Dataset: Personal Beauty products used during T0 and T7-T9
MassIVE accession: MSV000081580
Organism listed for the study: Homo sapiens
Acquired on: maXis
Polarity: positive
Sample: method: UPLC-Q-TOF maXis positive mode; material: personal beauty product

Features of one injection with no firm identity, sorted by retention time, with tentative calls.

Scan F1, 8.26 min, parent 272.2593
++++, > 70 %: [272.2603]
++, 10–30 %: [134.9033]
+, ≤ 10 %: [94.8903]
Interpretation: Best ion formula, uncertain: C16H34NO2+. This scan alone may not settle the call.

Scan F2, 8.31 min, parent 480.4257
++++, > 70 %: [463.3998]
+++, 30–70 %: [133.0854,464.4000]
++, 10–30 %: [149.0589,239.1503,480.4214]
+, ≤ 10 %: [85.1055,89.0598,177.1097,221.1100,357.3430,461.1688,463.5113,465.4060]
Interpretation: Best ion formula, uncertain: C26H58NO6+. This ion alone may not settle the call. (p = 0.80).
Annotated peaks: m/z 239.1503 C10H23O6+ | m/z 463.3998 C26H55O6+ loss of NH3 | m/z 480.4214 precursor

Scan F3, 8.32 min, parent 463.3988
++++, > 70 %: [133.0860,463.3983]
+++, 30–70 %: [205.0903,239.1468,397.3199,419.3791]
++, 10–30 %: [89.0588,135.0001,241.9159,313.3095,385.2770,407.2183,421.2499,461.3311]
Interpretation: Best ion formula, uncertain: C26H55O6+. Much of the strong signal is not assigned to this ion.

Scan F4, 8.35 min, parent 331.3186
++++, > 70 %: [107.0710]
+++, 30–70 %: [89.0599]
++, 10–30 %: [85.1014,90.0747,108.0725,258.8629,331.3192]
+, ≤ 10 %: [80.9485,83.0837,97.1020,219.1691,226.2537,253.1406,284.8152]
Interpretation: Best ion formula, uncertain: C20H43O3+. This ion alone may not settle the call. (p = 0.71).
Annotated peaks: m/z 85.1014 C6H13+ | m/z 97.1020 C7H13+ | m/z 107.0710 C4H11O3+ | m/z 331.3192 precursor

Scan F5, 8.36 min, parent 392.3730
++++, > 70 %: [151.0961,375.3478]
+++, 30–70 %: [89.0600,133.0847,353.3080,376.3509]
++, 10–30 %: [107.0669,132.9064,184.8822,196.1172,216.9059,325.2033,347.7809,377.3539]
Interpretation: Ion C22H50NO4+, likely [M+NH4]+ of C22H46O4; structure open. Much of the strong signal is not assigned to this ion.

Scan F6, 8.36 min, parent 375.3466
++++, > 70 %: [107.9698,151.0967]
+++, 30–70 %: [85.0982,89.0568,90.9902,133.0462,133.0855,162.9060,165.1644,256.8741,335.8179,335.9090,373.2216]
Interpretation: Best ion formula, uncertain: C22H47O4+. Much of the strong signal is not assigned to this ion.

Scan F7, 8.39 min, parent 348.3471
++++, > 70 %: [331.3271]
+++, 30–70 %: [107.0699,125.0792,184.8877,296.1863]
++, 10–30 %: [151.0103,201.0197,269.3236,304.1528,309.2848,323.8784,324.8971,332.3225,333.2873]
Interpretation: Ion formula C20H46NO3+; adduct and structure open. This scan alone may not settle the call. Much of the strong signal is not assigned to this ion.

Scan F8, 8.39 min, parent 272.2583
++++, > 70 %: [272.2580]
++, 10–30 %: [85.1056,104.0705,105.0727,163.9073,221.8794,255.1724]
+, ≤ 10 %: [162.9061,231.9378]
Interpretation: Best ion formula, uncertain: C16H34NO2+.

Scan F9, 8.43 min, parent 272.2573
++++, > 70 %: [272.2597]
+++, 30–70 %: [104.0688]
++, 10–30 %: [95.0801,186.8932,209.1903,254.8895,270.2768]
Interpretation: Best ion formula, uncertain: C16H34NO2+.

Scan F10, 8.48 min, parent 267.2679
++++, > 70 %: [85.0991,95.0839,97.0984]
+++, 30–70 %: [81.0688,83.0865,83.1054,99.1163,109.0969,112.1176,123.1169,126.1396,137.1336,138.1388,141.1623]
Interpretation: Ion formula C18H35O+; adduct and structure open.

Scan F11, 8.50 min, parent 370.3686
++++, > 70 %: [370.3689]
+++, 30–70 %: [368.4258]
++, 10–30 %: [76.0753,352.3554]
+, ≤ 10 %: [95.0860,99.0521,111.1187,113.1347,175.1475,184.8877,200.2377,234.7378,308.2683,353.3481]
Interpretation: Best ion formula, uncertain: C23H48NO2+. (p = 0.76).
Annotated peaks: m/z 76.0753 C3H10NO+ | m/z 95.0860 C7H11+ | m/z 175.1475 C13H19+ loss of C10H29NO2 | m/z 200.2377 C13H30N+ loss of C10H18O2 | m/z 352.3554 C23H46NO+ loss of H2O | m/z 370.3689 precursor

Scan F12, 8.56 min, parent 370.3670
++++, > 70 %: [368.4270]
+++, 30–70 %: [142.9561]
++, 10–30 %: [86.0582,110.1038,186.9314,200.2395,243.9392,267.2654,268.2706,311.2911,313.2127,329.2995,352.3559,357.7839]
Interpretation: Best ion formula, uncertain: C23H48NO2+. This scan alone may not settle the call. Much of the strong signal is not assigned to this ion.

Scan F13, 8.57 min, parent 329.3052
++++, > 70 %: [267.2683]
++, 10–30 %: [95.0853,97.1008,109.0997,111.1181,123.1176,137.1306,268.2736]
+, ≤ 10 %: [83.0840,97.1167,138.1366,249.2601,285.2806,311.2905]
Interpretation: [M+H]+ of C20H40O3; a weak lead is Glycol stearate, CCCCCCCCCCCCCCCCCC(=O)OCCO or something close to it. (p = 0.67).
Annotated peaks: m/z 83.0840 C6H11+ | m/z 95.0853 C7H11+ | m/z 97.1008 C7H13+ | m/z 109.0997 C8H13+ | m/z 111.1181 C8H15+ | m/z 123.1176 C9H15+ | m/z 267.2683 C18H35O+ loss of C2H6O2 | m/z 285.2806 C18H37O2+ loss of C2H4O
Chance of each structure for C20H40O3 [M+H]+: Glycol stearate, CCCCCCCCCCCCCCCCCC(=O)OCCO (0.67) | something else (0.33)

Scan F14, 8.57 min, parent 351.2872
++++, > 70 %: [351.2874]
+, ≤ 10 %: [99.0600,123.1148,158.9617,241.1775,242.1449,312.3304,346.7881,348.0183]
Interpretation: Ion formula C20H40NaO3+; adduct and structure open. This ion alone may not settle the call.

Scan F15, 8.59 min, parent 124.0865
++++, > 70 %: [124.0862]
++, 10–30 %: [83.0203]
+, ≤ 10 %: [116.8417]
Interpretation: Best ion formula, uncertain: C6H10N3+. This scan alone may not settle the call.

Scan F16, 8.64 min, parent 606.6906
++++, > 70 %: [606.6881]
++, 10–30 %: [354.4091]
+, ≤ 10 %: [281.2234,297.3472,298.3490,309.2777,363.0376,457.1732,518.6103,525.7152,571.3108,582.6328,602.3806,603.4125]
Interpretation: Best ion formula, uncertain: C42H88N+.

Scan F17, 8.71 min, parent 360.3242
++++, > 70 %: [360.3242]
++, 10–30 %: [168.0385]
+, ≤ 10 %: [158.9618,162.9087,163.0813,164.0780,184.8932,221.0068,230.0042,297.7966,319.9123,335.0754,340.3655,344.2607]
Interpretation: Ion formula C22H43NNaO+; adduct and structure open. This ion alone may not settle the call.

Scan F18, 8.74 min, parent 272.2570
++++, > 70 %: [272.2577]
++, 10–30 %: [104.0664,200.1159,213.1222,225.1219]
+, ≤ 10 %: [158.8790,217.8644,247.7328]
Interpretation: Ion formula C16H34NO2+; adduct and structure open. This scan alone may not settle the call.

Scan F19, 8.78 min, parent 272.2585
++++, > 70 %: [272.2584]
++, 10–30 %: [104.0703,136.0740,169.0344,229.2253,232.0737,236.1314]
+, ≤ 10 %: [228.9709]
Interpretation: Ion formula C16H34NO2+; adduct and structure open.

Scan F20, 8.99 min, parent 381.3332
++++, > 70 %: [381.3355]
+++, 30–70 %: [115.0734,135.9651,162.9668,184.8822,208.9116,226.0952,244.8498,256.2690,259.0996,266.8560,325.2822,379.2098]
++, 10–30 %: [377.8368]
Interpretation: Ion formula C22H46NaO3+; adduct and structure open. This ion alone may not settle the call. Much of the strong signal is not assigned to this ion.

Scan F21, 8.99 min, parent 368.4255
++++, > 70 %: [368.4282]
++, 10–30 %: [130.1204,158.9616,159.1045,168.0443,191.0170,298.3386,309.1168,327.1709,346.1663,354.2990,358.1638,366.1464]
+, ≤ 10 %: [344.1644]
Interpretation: Best ion formula, uncertain: C25H54N+. Much of the strong signal is not assigned to this ion.

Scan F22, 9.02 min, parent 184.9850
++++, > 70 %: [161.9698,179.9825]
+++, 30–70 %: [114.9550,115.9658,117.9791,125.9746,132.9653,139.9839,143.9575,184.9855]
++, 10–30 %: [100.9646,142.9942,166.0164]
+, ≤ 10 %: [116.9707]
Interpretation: Reads as inorganic or metal-containing ion. (p = 0.80)

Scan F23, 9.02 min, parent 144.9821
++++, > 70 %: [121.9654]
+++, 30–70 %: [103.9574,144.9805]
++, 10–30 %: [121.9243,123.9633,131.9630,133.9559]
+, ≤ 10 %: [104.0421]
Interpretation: Reads as inorganic or metal-containing ion. (p = 0.80)

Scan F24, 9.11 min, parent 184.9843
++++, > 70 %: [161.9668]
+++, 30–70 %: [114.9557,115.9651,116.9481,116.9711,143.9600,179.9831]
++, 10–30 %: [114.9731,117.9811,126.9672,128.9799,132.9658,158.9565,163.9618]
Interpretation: Reads as inorganic or metal-containing ion. (p = 0.80)

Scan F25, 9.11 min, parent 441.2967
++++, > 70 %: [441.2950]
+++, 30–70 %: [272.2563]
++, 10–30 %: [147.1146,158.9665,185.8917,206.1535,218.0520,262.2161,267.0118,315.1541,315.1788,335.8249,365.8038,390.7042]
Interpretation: Ion formula C26H42NaO4+; adduct and structure open. This ion alone may not settle the call.

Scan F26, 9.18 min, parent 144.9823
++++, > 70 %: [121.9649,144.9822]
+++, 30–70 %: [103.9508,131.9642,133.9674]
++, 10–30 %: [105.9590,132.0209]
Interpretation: Reads as inorganic or metal-containing ion. (p = 0.80)

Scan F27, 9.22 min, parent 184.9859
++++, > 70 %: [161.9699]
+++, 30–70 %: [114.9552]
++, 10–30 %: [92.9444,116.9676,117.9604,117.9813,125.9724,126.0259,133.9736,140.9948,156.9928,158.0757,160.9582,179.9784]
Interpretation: Reads as inorganic or metal-containing ion. This scan alone may not settle the call. (p = 0.78)

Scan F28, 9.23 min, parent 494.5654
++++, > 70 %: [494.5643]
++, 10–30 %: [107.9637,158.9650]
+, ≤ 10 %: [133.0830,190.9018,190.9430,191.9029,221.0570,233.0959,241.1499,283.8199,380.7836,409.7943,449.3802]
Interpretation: Best ion formula, uncertain: C34H72N+. This scan alone may not settle the call.

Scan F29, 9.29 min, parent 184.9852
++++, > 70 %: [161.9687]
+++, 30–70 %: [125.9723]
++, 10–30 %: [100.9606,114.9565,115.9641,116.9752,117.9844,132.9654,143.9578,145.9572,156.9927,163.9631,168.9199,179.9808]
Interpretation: Reads as inorganic or metal-containing ion. (p = 0.80)
